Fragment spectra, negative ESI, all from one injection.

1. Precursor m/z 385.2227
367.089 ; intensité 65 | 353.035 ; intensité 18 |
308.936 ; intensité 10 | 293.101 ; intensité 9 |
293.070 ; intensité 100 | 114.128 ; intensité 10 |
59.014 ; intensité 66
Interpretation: The ion is C20H33O7-. This ion alone may not settle the call. Some main peaks are unassigned, so the spectrum may be mixed. The spectrum may be mixed. It comes off at 69 s. Energy setting: 30.

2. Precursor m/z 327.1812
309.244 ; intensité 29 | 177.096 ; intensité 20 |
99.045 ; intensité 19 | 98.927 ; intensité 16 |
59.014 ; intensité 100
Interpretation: Fragment formulas: 99.045 C5H7O2-, 59.014 C2H3O2-. Ion formula probably C17H27O6-. Estimated probability 0.85. The spectrum may be mixed. It comes off at 71 s. Energy setting: 30.

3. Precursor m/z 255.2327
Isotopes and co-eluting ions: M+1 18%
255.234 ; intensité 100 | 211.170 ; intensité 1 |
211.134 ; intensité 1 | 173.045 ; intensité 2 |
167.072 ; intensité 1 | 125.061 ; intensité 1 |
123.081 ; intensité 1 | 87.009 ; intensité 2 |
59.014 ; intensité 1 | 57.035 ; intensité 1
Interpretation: Main product ions: 211.170 C13H23O2-, 123.081 C8H11O-, 59.014 C2H3O2-, 57.035 C3H5O-. Likely formula C16H32O2 ([M-H]-, ion C16H31O2-). It comes off at 70 s. Energy setting: 30.

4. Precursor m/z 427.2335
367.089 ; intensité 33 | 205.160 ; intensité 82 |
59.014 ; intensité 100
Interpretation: The ion is C22H35O8-. A better scan would help confirm this. Estimated probability 0.95. The spectrum may be mixed. It comes off at 71 s. Energy setting: 30.

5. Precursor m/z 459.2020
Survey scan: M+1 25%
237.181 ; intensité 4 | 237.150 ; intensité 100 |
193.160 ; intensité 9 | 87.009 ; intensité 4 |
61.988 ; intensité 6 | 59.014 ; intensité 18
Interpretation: Ion formula probably C25H31O8-. A better scan would help confirm this. Estimated probability 0.88. It comes off at 70 s. Energy setting: 30.

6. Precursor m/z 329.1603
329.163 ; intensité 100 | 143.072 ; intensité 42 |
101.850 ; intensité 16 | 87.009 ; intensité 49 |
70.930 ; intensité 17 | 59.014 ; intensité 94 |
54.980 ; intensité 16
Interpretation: Unassigned. The spectrum may be mixed. It comes off at 71 s. Energy setting: 30.

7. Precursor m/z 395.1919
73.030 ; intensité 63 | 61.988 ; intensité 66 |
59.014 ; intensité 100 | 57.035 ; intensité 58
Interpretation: The ion is C17H31O10-. A better scan would help confirm this. Estimated probability 0.91. The spectrum may be mixed. It comes off at 70 s. Energy setting: 30.

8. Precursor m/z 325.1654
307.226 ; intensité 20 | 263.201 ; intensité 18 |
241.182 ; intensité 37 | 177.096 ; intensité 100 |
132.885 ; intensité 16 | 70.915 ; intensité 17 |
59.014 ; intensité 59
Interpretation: Ion formula probably C17H25O6-. A better scan would help confirm this. The spectrum may be mixed. It comes off at 71 s. Energy setting: 30.

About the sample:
Organism: Caenorhabditis elegans
Acquired on: Thermo Orbitrap ID-X Tribrid
Study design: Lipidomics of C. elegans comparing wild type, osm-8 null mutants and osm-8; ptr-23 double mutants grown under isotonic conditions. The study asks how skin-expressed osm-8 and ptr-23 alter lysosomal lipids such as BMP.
Medium: NGM plates with OP50, 51 mM NaCl
Method: negative mode lipidomics, C18
Time: day 1 adult
Material: whole worms (day 1 adults)
Genotype: wild type
Data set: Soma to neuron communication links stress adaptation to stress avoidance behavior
